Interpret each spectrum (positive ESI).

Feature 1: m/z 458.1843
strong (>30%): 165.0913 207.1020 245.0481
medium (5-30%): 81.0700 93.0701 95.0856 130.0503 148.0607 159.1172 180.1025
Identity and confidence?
Low-mass fragments fit 159.1172 C12H15+, 130.0503 C5H8NO3+, 95.0856 C7H11+, 93.0701 C7H9+, 81.0700 C6H9+. Tentative formulas, best first: C21H32NO8S+ 0.45. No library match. RT 3.6 min.

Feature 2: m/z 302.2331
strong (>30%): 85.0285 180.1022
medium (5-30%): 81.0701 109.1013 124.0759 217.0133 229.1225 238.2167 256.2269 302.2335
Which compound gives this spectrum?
Best ion formula, uncertain: C16H32NO4+. Some main peaks are unassigned, so the spectrum may be mixed. RT 3.6 min.

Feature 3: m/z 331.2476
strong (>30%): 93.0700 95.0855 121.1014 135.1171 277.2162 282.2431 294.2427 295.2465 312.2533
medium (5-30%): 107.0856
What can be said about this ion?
Best ion formula, uncertain: C18H35O5+. Another ion of the same compound would help confirm this. RT 3.7 min.
Assigned peaks: 93.0700: C7H9+ | 95.0855: C7H11+ | 107.0856: C8H11+ | 121.1014: C9H13+ | 135.1171: C10H15+ | 277.2162: C18H29O2+

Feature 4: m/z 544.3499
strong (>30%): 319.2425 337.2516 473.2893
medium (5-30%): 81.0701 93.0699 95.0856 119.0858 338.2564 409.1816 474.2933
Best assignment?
Low-mass fragments fit 119.0858 C9H11+, 95.0856 C7H11+, 93.0699 C7H9+, 81.0701 C6H9+. Formula: undetermined. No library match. RT 4.0 min.

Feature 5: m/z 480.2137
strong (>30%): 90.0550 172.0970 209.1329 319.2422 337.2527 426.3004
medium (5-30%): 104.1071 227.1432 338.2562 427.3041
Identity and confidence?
Low-mass fragments fit 172.0970 C8H14NO3+, 104.1071 C5H14NO+, 90.0550 C3H8NO2+. Formula: undetermined. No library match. RT 4.0 min.

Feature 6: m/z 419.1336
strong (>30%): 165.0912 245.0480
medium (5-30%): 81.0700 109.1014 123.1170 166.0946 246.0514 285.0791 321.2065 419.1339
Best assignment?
Low-mass fragments fit 123.1170 C9H15+, 109.1014 C8H13+, 81.0700 C6H9+. Formula: undetermined. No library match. RT 4.0 min.

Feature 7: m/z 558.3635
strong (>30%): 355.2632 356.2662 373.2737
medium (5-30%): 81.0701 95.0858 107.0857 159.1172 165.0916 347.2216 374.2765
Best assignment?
Likely formula C29H48O9 ([M+NH4]+, ion C29H52NO9+). Some main peaks are unassigned, so the spectrum may be mixed. RT 4.1 min.

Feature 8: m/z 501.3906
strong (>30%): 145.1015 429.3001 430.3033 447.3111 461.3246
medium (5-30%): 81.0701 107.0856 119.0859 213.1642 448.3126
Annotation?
Low-mass fragments fit 145.1015 C11H13+, 119.0859 C9H11+, 107.0856 C8H11+, 81.0701 C6H9+. Formula: undetermined. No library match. RT 4.2 min.

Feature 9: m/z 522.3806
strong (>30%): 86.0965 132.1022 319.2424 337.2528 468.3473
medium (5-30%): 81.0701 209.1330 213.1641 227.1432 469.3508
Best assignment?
Likely Leucocholic acid, CC(C)CC(NC(=O)CCC(C)C1CCC2C3C(O)CC4CC(O)CCC4(C)C3CC(O)C12C)C(=O)O or a close isomer (C30H51NO6, [M+H]+). Likely class: Steroids and steroid derivatives. RT 4.5 min.
Assigned peaks: 81.0701: C6H9+ | 86.0965: C5H12N+ | 132.1022: C6H14NO2+ | 209.1330: C16H17+ | 213.1641: C16H21+ | 227.1432: C16H19O+ | 468.3473: C30H46NO3+

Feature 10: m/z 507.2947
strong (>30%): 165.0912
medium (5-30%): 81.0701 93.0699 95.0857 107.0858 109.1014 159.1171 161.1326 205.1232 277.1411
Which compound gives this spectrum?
Best ion formula, uncertain: C26H44NaO8+. Another ion of the same compound would help confirm this. RT 4.5 min.
Assigned peaks: 81.0701: C6H9+ | 93.0699: C7H9+ | 95.0857: C7H11+ | 107.0858: C8H11+ | 109.1014: C8H13+ | 159.1171: C12H15+ | 161.1326: C12H17+ | 165.0912: C10H13O2+ | 205.1232: C13H17O2+ | 277.1411: C14H22NaO4+

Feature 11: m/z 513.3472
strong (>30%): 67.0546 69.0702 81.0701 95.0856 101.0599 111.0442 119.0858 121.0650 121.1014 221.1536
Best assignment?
Low-mass fragments fit 121.1014 C9H13+, 121.0650 C8H9O+, 119.0858 C9H11+, 111.0442 C6H7O2+, 101.0599 C5H9O2+, 95.0856 C7H11+, 81.0701 C6H9+, 69.0702 C5H9+, 67.0546 C5H7+. Tentative formulas, best first: C34H45N2O2+ 0.19; C25H55O6P2+ 0.11. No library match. RT 4.6 min.

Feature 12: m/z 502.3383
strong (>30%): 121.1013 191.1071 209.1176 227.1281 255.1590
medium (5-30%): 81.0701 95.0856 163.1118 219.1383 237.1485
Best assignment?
Likely formula C26H44O8 ([M+NH4]+, ion C26H48NO8+). RT 4.6 min.
Assigned peaks: 81.0701: C6H9+ | 95.0856: C7H11+ | 121.1013: C9H13+ | 163.1118: C11H15O+ | 191.1071: C12H15O2+ | 209.1176: C12H17O3+ | 219.1383: C14H19O2+ | 227.1281: C12H19O4+ | 237.1485: C14H21O3+ | 255.1590: C14H23O4+
Ranked candidates for C26H44O8 [M+NH4]+: Pseudomonic acid C, CC(=CC(=O)OCCCCCCCCC(=O)O)CC1OCC(CC=CC(C)C(C)O)C(O)C1O (0.20) | CC(=CC(=O)CCCCCCCCC(=O)O)CC1OCC(CC2OC2C(C)C(C)O)C(O)C1O (0.09) | something else (0.71)

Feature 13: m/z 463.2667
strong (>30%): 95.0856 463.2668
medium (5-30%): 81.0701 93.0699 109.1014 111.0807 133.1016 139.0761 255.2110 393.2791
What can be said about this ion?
Low-mass fragments fit 139.0761 C8H11O2+, 133.1016 C10H13+, 111.0807 C7H11O+, 109.1014 C8H13+, 95.0856 C7H11+, 93.0699 C7H9+, 81.0701 C6H9+. Formula: undetermined. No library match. RT 4.6 min.

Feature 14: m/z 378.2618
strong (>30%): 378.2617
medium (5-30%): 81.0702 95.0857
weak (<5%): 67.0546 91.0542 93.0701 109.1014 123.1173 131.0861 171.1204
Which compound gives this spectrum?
Likely formula C20H37NO4 ([M+Na]+, ion C20H37NNaO4+). Another ion of the same compound would help confirm this. RT 4.7 min.
Assigned peaks: 67.0546: C5H7+ | 81.0702: C6H9+ | 91.0542: C7H7+ | 93.0701: C7H9+ | 95.0857: C7H11+ | 109.1014: C8H13+ | 123.1173: C9H15+ | 131.0861: C10H11+ | 378.2617: C20H37NNaO4+ (precursor)

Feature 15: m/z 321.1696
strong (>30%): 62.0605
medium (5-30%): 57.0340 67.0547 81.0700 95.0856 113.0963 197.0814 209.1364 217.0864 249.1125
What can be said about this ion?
Best ion formula, uncertain: C18H25O5+. RT 4.8 min.
Assigned peaks: 57.0340: C3H5O+ | 67.0547: C5H7+ | 81.0700: C6H9+ | 95.0856: C7H11+ | 113.0963: C7H13O+ | 197.0814: C10H13O4+ | 217.0864: C13H13O3+ | 249.1125: C14H17O4+

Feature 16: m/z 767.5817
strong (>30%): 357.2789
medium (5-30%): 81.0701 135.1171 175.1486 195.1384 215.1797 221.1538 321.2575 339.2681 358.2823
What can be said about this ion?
Tentatively CC(CCC(=O)OC1CCC2(C)C(CCC3C2CC(O)C2(C)C(C(C)CCC(=O)O)CCC32)C1)C1CCC2C3CCC4CC(O)CCC4(C)C3CC(O)C12C or a related isomer (C48H78O7, [M+H]+). Likely class: Steroids and steroid derivatives. RT 5.0 min.
Assigned peaks: 81.0701: C6H9+ | 135.1171: C10H15+ | 175.1486: C13H19+ | 195.1384: C12H19O2+ | 215.1797: C16H23+ | 221.1538: C14H21O2+ | 321.2575: C24H33+ | 339.2681: C24H35O+ | 357.2789: C24H37O2+

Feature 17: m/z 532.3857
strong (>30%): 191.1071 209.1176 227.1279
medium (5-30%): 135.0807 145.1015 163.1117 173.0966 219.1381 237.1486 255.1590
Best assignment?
Low-mass fragments fit 145.1015 C11H13+, 135.0807 C9H11O+. Tentative formulas, best first: C28H54NO8+ 0.47. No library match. RT 5.0 min.

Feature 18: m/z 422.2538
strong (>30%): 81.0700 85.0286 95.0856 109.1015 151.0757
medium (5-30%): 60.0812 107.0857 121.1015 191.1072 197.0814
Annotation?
Best ion formula, uncertain: C23H36NO6+. RT 5.1 min.
Assigned peaks: 81.0700: C6H9+ | 85.0286: C4H5O2+ | 95.0856: C7H11+ | 107.0857: C8H11+ | 109.1015: C8H13+ | 121.1015: C9H13+ | 151.0757: C9H11O2+ | 191.1072: C12H15O2+ | 197.0814: C10H13O4+

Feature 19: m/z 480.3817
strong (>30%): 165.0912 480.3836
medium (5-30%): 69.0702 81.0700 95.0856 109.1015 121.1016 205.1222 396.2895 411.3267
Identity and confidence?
Low-mass fragments fit 121.1016 C9H13+, 109.1015 C8H13+, 95.0856 C7H11+, 81.0700 C6H9+, 69.0702 C5H9+. Tentative formulas, best first: C25H55NO5P+ 0.12. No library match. RT 5.2 min.

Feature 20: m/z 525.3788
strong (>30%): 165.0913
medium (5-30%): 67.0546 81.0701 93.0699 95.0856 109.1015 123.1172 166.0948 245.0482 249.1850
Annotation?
Best ion formula, uncertain: C30H53O7+. Another ion of the same compound would help confirm this. RT 5.3 min.
Assigned peaks: 67.0546: C5H7+ | 81.0701: C6H9+ | 93.0699: C7H9+ | 95.0856: C7H11+ | 109.1015: C8H13+ | 123.1172: C9H15+ | 165.0913: C10H13O2+ | 249.1850: C16H25O2+

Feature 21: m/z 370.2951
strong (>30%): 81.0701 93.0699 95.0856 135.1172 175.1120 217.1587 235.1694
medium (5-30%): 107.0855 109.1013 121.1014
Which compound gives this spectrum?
Likely formula C21H36O4 ([M+NH4]+, ion C21H40NO4+). RT 5.4 min.
Assigned peaks: 81.0701: C6H9+ | 93.0699: C7H9+ | 95.0856: C7H11+ | 107.0855: C8H11+ | 109.1013: C8H13+ | 121.1014: C9H13+ | 135.1172: C10H15+ | 175.1120: C12H15O+

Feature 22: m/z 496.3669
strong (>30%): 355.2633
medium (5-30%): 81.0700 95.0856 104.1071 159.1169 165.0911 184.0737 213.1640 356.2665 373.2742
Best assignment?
Low-mass fragments fit 159.1169 C12H15+, 104.1071 C5H14NO+, 95.0856 C7H11+, 81.0700 C6H9+. Formula: undetermined. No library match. RT 5.4 min.

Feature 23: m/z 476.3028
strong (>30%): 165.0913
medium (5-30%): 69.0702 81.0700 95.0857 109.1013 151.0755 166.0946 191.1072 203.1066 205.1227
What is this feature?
Low-mass fragments fit 109.1013 C8H13+, 95.0857 C7H11+, 81.0700 C6H9+, 69.0702 C5H9+. Tentative formulas, best first: C27H42NO6+ 0.10. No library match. RT 5.4 min.

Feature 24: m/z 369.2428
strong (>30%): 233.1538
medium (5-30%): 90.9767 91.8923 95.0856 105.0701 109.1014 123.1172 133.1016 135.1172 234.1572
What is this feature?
Best ion formula, uncertain: C24H33O3+. RT 5.5 min.
Assigned peaks: 95.0856: C7H11+ | 105.0701: C8H9+ | 109.1014: C8H13+ | 123.1172: C9H15+ | 133.1016: C10H13+ | 135.1172: C10H15+ | 233.1538: C15H21O2+

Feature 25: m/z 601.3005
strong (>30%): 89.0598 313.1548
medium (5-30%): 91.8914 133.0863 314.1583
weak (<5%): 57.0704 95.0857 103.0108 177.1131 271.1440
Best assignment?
Low-mass fragments fit 133.0863 C6H13O3+, 89.0598 C4H9O2+. Formula: undetermined. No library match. RT 5.9 min.

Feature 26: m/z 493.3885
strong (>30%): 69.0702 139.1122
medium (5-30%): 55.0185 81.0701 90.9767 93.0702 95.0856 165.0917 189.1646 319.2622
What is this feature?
Tentative formulas, best first: C30H53O5+ 0.77. Under C30H53O5+: assigned ions: 189.1646 C14H21+, 165.0917 C10H13O2+, 139.1122 C9H15O+, 95.0856 C7H11+, 93.0702 C7H9+, 81.0701 C6H9+, 69.0702 C5H9+, 55.0185 C3H3O+. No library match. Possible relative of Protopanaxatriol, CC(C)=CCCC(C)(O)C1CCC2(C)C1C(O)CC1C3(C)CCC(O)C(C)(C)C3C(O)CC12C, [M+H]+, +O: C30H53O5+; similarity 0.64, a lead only. RT 6.0 min.

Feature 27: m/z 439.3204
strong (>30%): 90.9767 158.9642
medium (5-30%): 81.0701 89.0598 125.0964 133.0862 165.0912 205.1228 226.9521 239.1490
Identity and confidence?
Low-mass fragments fit 133.0862 C6H13O3+, 125.0964 C8H13O+, 89.0598 C4H9O2+, 81.0701 C6H9+. Formula: undetermined. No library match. RT 6.2 min.

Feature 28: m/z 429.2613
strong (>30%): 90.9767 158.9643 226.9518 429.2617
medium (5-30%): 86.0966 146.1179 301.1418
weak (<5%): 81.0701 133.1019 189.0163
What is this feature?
Likely formula C24H38O5 ([M+Na]+, ion C24H38NaO5+). Some main peaks are unassigned, so the spectrum may be mixed. RT 6.5 min.

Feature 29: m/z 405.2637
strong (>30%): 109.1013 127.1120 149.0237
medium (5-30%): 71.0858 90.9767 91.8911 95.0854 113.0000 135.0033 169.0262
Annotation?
Likely formula C24H36O5 ([M+H]+, ion C24H37O5+). Likely class: Benzene and substituted derivatives. Another ion of the same compound would help confirm this. RT 6.5 min.
Assigned peaks: 71.0858: C5H11+ | 95.0854: C7H11+ | 109.1013: C8H13+ | 127.1120: C8H15O+ | 149.0237: C8H5O3+

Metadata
Organism: Homo sapiens
Acquired on: Q Exactive
Preparation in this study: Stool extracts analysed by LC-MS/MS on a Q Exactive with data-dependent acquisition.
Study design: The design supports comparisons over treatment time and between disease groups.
Time: week 2
Clinical group: inflammatory bowel disease
Material: feces
Title: Untargeted Metabolomics Samples UCSD
